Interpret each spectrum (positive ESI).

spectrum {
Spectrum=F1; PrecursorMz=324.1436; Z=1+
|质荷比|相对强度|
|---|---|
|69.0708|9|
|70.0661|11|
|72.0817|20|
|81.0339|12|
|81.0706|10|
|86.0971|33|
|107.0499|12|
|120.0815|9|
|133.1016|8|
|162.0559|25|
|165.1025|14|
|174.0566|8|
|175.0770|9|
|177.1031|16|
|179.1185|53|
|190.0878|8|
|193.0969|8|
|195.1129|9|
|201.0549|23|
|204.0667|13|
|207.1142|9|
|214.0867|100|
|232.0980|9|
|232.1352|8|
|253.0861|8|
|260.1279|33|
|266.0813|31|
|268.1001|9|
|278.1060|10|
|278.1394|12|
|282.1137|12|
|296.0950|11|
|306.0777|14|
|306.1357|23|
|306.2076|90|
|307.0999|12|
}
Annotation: Best ion formula, uncertain: C16H22NO6+. Elutes at 585 s.

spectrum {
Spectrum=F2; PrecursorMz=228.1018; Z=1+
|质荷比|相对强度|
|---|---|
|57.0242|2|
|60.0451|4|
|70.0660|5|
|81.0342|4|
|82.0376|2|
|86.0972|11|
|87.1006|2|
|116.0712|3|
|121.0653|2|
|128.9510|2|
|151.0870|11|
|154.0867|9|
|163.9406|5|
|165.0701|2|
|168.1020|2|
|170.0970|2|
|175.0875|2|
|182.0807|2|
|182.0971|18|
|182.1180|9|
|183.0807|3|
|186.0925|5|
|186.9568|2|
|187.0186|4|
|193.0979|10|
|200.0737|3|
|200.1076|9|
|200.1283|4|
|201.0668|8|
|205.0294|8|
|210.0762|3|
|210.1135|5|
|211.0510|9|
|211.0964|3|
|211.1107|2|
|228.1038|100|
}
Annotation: Best ion formula, uncertain: C14H14NO2+. Elutes at 585 s.

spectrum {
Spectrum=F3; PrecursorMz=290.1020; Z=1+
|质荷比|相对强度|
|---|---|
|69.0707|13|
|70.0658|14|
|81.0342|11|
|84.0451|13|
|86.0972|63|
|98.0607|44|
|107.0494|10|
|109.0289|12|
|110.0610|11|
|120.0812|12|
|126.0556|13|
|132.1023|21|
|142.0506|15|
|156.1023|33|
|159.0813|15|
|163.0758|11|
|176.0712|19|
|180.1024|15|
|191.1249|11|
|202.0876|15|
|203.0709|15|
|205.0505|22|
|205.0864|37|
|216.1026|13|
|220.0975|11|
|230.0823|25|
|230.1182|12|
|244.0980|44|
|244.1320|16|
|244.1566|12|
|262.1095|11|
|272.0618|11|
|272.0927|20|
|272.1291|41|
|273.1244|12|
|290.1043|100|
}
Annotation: Ion formula C15H16NO5+; adduct and structure open. Elutes at 585 s.
Peak assignments: 290.1043 C15H16NO5+ precursor; 272.0927 C15H14NO4+ (H2O lost); 262.1095 C14H16NO4+ (CO lost); 244.0980 C14H14NO3+ (CH2O2 lost); 230.0823 C13H12NO3+ (C2H4O2 lost); 220.0975 C12H14NO3+ (C3H2O2 lost); 216.1026 C13H14NO2+ (C2H2O3 lost); 205.0864 C12H13O3+ (C3H3NO2 lost); 205.0505 C11H9O4+ (C4H7NO lost); 203.0709 C12H11O3+ (C3H5NO2 lost); 202.0876 C12H12NO2+ (C3H4O3 lost); 176.0712 C10H10NO2+ (C5H6O3 lost); 163.0758 C10H11O2+ (C5H5NO3 lost); 159.0813 C11H11O+ (C4H5NO4 lost); 142.0506 C6H8NO3+ (C9H8O2 lost); 126.0556 C6H8NO2+ (C9H8O3 lost); 120.0812 C8H10N+ (C7H6O5 lost); 110.0610 C6H8NO+ (C9H8O4 lost); 109.0289 C6H5O2+ (C9H11NO3 lost); 107.0494 C7H7O+ (C8H9NO4 lost); 98.0607 C5H8NO+ (C10H8O4 lost); 84.0451 C4H6NO+; 81.0342 C5H5O+; 70.0658 C4H8N+; 69.0707 C5H9+

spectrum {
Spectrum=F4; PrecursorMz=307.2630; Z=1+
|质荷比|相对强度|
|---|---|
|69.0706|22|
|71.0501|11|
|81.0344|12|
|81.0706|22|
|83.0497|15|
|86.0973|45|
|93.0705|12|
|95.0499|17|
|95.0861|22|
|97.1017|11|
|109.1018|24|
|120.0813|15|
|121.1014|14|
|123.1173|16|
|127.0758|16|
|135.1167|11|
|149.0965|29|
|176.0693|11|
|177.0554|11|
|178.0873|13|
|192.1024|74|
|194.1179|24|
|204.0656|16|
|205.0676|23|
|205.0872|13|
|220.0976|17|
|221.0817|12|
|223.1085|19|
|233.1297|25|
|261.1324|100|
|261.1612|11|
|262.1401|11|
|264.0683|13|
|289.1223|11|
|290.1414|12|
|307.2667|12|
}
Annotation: Low-mass fragments fit 149.0965 C10H13O+, 127.0758 C7H11O2+, 123.1173 C9H15+, 121.1014 C9H13+, 109.1018 C8H13+, 97.1017 C7H13+, 95.0861 C7H11+, 95.0499 C6H7O+, 93.0705 C7H9+, 86.0973 C5H12N+, 83.0497 C5H7O+, 81.0706 C6H9+, 69.0706 C5H9+. Possible markers: 86.0973 (leucine or isoleucine immonium). Elutes at 584 s.

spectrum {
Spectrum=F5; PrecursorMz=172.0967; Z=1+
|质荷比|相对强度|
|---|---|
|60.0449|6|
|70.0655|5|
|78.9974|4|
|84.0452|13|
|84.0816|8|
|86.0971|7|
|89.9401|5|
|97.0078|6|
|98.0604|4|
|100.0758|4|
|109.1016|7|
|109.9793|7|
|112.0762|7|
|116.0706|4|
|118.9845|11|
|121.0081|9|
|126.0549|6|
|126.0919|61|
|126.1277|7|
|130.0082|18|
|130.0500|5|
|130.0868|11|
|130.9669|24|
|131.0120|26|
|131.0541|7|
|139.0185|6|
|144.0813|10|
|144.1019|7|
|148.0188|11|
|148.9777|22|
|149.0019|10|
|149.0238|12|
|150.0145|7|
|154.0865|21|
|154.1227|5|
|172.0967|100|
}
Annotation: Likely formula C8H13NO3 ([M+H]+, ion C8H14NO3+). Elutes at 584 s.

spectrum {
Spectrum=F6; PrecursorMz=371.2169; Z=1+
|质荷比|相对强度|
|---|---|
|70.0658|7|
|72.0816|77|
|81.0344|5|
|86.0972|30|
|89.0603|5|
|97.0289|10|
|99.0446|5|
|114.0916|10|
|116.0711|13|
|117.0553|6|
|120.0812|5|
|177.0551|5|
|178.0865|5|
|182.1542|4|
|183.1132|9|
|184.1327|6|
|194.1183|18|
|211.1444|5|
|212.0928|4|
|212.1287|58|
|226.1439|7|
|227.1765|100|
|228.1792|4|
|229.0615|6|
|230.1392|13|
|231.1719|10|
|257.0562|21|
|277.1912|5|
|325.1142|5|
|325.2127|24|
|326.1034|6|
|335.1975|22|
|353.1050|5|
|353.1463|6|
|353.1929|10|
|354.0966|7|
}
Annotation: Likely formula C18H30N2O6 ([M+H]+, ion C18H31N2O6+). Elutes at 585 s.
Peak assignments: 335.1975 C18H27N2O4+ (2 H2O lost); 325.2127 C17H29N2O4+ (CH2O2 lost); 231.1719 C11H23N2O3+ (C7H8O3 lost); 230.1392 C11H20NO4+ (C7H11NO2 lost); 227.1765 C12H23N2O2+ (C6H8O4 lost); 226.1439 C12H20NO3+ (C6H11NO3 lost); 212.1287 C11H18NO3+ (C7H13NO3 lost); 212.0928 C10H14NO4+ (C8H17NO2 lost); 211.1444 C11H19N2O2+ (C7H12O4 lost); 194.1183 C11H16NO2+ (C7H15NO4 lost); 183.1132 C9H15N2O2+ (C9H16O4 lost); 182.1542 C11H20NO+ (C7H11NO5 lost); 178.0865 C10H12NO2+ (C8H19NO4 lost); 177.0551 C10H9O3+ (C8H22N2O3 lost); 120.0812 C8H10N+; 117.0553 C5H9O3+; 116.0711 C5H10NO2+; 114.0916 C6H12NO+; 99.0446 C5H7O2+; 97.0289 C5H5O2+; 89.0603 C4H9O2+; 86.0972 C5H12N+; 81.0344 C5H5O+; 72.0816 C4H10N+; 70.0658 C4H8N+

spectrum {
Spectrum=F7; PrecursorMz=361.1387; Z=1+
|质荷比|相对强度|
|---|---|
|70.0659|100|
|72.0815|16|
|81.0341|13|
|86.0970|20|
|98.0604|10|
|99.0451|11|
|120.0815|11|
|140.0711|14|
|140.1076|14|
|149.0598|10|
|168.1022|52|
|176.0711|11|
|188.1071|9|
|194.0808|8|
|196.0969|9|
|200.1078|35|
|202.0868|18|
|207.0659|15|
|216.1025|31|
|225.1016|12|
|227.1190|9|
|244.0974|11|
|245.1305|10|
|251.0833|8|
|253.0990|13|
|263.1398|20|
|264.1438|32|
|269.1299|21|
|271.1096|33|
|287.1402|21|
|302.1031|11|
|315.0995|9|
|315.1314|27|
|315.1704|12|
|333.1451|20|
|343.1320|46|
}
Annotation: Best ion formula, uncertain: C18H21N2O6+. Elutes at 584 s.
Peak assignments: 333.1451 C17H21N2O5+ (CO lost); 315.0995 C16H15N2O5+ (C2H6O lost); 302.1031 C16H16NO5+ (C2H5NO lost); 287.1402 C16H19N2O3+ (C2H2O3 lost); 271.1096 C15H15N2O3+ (C3H6O3 lost); 269.1299 C16H17N2O2+ (C2H4O4 lost); 263.1398 C14H19N2O3+ (C4H2O3 lost); 253.0990 C15H13N2O2+ (C3H8O4 lost); 251.0833 C15H11N2O2+ (C3H10O4 lost); 245.1305 C14H17N2O2+ (C4H4O4 lost); 244.0974 C14H14NO3+ (C4H7NO3 lost); 227.1190 C14H15N2O+ (C4H6O5 lost); 216.1025 C13H14NO2+ (C5H7NO4 lost); 207.0659 C11H11O4+ (C7H10N2O2 lost); 202.0868 C12H12NO2+ (C6H9NO4 lost); 200.1078 C13H14NO+ (C5H7NO5 lost); 196.0969 C10H14NO3+ (C8H7NO3 lost); 188.1071 C12H14NO+ (C6H7NO5 lost); 176.0711 C10H10NO2+ (C8H11NO4 lost); 168.1022 C9H14NO2+ (C9H7NO4 lost); 149.0598 C9H9O2+; 140.1076 C8H14NO+; 140.0711 C7H10NO2+; 120.0815 C8H10N+; 99.0451 C5H7O2+; 98.0604 C5H8NO+; 86.0970 C5H12N+; 81.0341 C5H5O+; 72.0815 C4H10N+; 70.0659 C4H8N+

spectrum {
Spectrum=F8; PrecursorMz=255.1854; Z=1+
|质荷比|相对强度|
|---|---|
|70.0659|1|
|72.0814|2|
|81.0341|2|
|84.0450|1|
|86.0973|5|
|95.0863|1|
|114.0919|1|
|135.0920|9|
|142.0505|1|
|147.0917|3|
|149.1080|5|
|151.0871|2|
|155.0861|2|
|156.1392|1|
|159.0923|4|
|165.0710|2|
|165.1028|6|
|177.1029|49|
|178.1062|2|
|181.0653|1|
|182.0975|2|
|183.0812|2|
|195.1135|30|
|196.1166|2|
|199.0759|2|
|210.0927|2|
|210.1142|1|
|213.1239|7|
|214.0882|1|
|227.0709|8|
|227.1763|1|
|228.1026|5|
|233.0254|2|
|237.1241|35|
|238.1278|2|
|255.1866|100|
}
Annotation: Low-mass fragments fit 159.0923 C10H11N2+, 149.1080 C9H13N2+, 135.0920 C8H11N2+, 86.0973 C5H12N+. Elutes at 584 s.

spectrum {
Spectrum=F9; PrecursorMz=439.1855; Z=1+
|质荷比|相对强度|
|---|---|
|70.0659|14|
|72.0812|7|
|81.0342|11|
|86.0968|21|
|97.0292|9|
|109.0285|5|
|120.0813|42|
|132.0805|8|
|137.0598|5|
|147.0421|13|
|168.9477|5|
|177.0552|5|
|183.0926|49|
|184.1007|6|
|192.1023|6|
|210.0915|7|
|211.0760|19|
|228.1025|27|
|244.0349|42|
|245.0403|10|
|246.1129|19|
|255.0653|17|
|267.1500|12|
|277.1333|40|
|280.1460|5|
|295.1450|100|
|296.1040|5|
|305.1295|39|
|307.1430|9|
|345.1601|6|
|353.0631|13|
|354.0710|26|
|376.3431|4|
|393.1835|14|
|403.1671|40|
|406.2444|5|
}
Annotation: Losses from the precursor: 2 H2O to 403.1671, C6H10O5 to 277.1333. Low-mass fragments fit 120.0813 C8H10N+, 109.0285 C6H5O2+, 97.0292 C5H5O2+, 86.0968 C5H12N+, 81.0342 C5H5O+, 72.0812 C4H10N+, 70.0659 C4H8N+. Possible markers: 120.0813 (phenylalanine immonium), 86.0968 (leucine or isoleucine immonium). Elutes at 583 s.

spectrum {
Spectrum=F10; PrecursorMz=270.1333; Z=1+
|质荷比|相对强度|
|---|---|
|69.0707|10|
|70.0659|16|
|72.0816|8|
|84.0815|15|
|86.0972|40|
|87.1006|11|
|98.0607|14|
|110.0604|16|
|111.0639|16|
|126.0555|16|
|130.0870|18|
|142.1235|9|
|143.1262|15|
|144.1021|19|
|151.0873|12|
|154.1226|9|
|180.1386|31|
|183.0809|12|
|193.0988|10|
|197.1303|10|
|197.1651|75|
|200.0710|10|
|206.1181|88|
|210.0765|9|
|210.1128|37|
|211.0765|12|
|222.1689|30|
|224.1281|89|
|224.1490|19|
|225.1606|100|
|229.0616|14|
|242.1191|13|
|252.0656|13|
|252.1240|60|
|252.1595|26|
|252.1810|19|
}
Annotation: Likely formula C13H19NO5 ([M+H]+, ion C13H20NO5+). Elutes at 584 s.

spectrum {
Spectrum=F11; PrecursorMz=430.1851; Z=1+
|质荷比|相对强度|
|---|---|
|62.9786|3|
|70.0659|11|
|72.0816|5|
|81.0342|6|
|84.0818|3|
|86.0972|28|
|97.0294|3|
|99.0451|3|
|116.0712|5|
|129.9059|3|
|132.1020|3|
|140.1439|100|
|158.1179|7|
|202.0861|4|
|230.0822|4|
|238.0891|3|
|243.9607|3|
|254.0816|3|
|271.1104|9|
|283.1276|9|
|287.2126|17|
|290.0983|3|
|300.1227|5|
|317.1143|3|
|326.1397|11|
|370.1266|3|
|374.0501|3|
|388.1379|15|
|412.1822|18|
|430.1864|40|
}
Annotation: Low-mass fragments fit 158.1179 C8H16NO2+, 140.1439 C9H18N+, 86.0972 C5H12N+, 81.0342 C5H5O+, 72.0816 C4H10N+, 70.0659 C4H8N+. Possible markers: 86.0972 (leucine or isoleucine immonium). Elutes at 584 s.

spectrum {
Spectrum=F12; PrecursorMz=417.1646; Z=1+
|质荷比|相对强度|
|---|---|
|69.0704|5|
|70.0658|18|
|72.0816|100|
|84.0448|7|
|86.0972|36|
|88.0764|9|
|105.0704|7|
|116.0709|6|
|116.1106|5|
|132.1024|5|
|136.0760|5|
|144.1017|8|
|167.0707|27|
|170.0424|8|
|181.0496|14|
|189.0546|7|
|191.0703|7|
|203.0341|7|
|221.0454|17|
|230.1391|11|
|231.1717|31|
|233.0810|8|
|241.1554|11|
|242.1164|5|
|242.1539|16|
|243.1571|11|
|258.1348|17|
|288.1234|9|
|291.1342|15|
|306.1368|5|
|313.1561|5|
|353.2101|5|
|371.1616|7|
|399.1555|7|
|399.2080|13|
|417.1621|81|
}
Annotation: Low-mass fragments fit 132.1024 C6H14NO2+, 116.0709 C5H10NO2+, 105.0704 C8H9+, 88.0764 C4H10NO+, 86.0972 C5H12N+, 84.0448 C4H6NO+, 72.0816 C4H10N+, 70.0658 C4H8N+, 69.0704 C5H9+. Possible markers: 86.0972 (leucine or isoleucine immonium), 70.0658 (proline immonium). Elutes at 585 s.

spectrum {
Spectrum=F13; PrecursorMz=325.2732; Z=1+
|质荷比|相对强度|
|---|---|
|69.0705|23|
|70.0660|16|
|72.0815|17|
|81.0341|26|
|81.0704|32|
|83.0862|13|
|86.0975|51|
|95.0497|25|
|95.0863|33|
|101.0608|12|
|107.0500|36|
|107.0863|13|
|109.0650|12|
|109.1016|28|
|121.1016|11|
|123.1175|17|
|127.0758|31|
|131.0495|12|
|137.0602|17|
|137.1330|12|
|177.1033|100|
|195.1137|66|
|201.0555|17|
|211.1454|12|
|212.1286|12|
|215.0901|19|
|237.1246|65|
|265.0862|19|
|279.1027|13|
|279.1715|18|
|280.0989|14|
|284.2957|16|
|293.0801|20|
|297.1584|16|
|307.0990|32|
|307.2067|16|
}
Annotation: Low-mass fragments fit 137.1330 C10H17+, 127.0758 C7H11O2+, 123.1175 C9H15+, 121.1016 C9H13+, 109.1016 C8H13+, 109.0650 C7H9O+, 107.0863 C8H11+, 107.0500 C7H7O+, 95.0863 C7H11+, 95.0497 C6H7O+, 83.0862 C6H11+, 81.0704 C6H9+, 81.0341 C5H5O+, 72.0815 C4H10N+, 69.0705 C5H9+. Elutes at 585 s.

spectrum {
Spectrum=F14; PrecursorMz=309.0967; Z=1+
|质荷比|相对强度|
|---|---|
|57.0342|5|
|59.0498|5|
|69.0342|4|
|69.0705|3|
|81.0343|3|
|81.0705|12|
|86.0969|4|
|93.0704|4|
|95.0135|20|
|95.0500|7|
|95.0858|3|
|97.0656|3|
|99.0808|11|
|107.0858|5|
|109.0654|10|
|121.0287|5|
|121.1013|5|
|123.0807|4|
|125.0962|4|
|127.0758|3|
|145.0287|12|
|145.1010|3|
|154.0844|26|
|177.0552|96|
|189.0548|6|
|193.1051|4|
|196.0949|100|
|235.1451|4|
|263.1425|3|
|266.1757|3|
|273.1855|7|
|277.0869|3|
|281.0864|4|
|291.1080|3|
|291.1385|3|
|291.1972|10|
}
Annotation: Best ion formula, uncertain: C15H17O7+. This spectrum alone may not be enough to confirm it. Elutes at 585 s.
Peak assignments: 189.0548 C11H9O3+ (C4H8O4 lost); 177.0552 C10H9O3+ (C5H8O4 lost); 145.0287 C9H5O2+ (C6H12O5 lost); 121.1013 C9H13+ (C6H4O7 lost); 121.0287 C7H5O2+ (C8H12O5 lost); 109.0654 C7H9O+; 107.0858 C8H11+; 99.0808 C6H11O+; 95.0500 C6H7O+; 95.0135 C5H3O2+; 93.0704 C7H9+; 81.0705 C6H9+; 69.0342 C4H5O+; 59.0498 C3H7O+; 57.0342 C3H5O+

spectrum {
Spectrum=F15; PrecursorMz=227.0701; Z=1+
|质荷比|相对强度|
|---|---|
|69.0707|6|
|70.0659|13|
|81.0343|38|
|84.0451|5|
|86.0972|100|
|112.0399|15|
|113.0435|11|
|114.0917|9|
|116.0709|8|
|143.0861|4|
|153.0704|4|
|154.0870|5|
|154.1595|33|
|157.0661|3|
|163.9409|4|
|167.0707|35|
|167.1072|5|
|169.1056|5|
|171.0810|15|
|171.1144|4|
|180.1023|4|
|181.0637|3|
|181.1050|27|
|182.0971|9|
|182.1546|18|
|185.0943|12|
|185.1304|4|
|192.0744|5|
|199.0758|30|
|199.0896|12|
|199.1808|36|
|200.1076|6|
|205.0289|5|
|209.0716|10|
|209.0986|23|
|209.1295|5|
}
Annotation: Losses from the precursor: CO to 199.0758. Low-mass fragments fit 116.0709 C5H10NO2+, 86.0972 C5H12N+, 81.0343 C5H5O+, 70.0659 C4H8N+, 69.0707 C5H9+. Possible markers: 86.0972 (leucine or isoleucine immonium). Elutes at 585 s.

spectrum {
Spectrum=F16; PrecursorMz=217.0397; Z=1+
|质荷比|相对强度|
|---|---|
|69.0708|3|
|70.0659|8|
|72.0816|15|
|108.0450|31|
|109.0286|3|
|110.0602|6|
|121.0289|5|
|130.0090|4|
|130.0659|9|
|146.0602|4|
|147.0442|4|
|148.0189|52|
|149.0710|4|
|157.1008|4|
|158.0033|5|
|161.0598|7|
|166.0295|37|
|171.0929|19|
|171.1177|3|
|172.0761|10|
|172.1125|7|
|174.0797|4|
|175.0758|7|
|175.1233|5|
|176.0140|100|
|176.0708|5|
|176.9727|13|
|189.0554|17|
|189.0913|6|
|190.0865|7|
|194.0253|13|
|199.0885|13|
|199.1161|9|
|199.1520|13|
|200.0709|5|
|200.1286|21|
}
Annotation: Low-mass fragments fit 108.0450 C6H6NO+, 70.0659 C4H8N+. Elutes at 584 s.

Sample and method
Source given for the study: cereal vinegar sediment (food)
Mass spectrometer: Q Exactive HF-X
Preparation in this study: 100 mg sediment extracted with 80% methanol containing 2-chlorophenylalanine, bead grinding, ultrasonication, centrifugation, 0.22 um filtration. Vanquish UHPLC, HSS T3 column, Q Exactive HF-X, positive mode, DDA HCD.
Method: positive mode, HSS T3, Q Exactive HF-X
Extract: 80% methanol
Material: cereal vinegar sediment
Title: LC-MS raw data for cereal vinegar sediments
Keywords: cereal vinegar sediment, LC-MS
MassIVE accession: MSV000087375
